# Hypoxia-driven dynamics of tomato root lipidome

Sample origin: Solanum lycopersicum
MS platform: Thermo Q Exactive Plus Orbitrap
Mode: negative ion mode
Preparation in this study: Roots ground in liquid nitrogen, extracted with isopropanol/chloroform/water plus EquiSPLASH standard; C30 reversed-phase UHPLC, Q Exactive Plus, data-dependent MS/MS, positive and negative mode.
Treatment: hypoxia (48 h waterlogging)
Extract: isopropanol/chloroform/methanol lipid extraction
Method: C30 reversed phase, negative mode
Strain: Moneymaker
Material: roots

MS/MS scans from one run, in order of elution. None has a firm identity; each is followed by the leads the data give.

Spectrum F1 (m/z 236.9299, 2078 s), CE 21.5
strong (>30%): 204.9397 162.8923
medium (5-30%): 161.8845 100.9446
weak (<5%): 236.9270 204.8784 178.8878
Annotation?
Likely inorganic or metal-containing ion. (p = 0.80)

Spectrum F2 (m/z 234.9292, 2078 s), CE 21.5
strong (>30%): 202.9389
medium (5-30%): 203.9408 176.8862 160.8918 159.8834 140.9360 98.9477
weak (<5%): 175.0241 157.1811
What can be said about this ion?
Likely inorganic or metal-containing ion. (p = 0.80)

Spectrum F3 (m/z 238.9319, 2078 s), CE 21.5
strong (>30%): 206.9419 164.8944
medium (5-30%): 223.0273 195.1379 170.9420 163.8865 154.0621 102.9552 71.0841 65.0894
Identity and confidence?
Likely inorganic or metal-containing ion. (p = 0.80)

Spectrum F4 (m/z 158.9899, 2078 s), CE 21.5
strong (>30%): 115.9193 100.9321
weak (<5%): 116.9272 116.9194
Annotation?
Likely inorganic or metal-containing ion. (p = 0.80) The spectrum may be mixed.

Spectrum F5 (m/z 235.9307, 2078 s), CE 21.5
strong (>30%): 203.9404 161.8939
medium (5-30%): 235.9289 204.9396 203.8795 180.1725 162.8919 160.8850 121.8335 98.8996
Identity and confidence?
Likely inorganic or metal-containing ion. (p = 0.80)

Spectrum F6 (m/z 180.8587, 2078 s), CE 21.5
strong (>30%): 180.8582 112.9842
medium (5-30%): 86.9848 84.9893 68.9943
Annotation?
Likely inorganic or metal-containing ion. (p = 0.80) The spectrum may be mixed.

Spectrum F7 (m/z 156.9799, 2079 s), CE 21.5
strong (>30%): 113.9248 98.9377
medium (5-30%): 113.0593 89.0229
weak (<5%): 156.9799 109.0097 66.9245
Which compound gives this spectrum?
Likely inorganic or metal-containing ion. (p = 0.80)

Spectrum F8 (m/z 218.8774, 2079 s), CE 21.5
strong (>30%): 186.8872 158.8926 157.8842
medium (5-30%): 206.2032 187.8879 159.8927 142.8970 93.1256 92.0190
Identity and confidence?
Likely inorganic or metal-containing ion. (p = 0.80)

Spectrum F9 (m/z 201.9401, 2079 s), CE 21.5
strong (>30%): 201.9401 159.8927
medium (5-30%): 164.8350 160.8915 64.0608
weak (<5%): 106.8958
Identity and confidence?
Likely inorganic or metal-containing ion. (p = 0.80)

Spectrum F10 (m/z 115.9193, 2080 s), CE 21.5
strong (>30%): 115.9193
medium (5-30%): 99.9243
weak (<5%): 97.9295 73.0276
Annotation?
Likely inorganic or metal-containing ion. A better scan would help confirm this. (p = 0.78)

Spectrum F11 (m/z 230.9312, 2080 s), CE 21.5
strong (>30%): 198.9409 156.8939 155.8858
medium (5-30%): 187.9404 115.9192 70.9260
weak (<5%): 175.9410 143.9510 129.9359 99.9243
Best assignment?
Likely inorganic or metal-containing ion. (p = 0.80)

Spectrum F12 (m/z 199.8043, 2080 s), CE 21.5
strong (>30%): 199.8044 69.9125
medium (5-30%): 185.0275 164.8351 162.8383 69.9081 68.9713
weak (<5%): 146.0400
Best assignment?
Likely inorganic or metal-containing ion. (p = 0.80)

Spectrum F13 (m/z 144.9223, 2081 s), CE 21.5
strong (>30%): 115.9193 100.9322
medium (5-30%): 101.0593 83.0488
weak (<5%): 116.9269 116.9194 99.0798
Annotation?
Likely inorganic or metal-containing ion. (p = 0.80)

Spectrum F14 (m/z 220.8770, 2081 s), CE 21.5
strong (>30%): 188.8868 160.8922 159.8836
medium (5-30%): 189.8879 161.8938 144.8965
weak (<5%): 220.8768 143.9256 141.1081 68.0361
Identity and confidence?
Likely inorganic or metal-containing ion. (p = 0.80)

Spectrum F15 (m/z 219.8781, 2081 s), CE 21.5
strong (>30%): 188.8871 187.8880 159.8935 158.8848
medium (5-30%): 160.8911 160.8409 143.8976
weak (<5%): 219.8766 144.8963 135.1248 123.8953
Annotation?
Likely inorganic or metal-containing ion. (p = 0.80)

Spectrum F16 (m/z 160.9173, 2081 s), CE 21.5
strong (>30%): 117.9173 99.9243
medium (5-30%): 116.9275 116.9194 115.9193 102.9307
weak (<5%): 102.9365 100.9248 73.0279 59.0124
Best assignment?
Likely inorganic or metal-containing ion. (p = 0.80) The spectrum may be mixed.

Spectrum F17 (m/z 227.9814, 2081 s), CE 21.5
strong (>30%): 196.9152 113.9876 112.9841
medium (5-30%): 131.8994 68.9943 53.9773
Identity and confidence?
Likely inorganic or metal-containing ion. (p = 0.80)

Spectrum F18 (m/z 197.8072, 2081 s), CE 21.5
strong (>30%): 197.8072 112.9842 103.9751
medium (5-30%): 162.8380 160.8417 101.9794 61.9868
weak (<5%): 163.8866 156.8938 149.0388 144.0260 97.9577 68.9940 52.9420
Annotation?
Likely inorganic or metal-containing ion. (p = 0.80) The spectrum may be mixed.

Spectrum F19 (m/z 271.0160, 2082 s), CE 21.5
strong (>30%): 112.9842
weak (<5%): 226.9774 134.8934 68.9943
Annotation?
Likely inorganic or metal-containing ion. (p = 0.80)
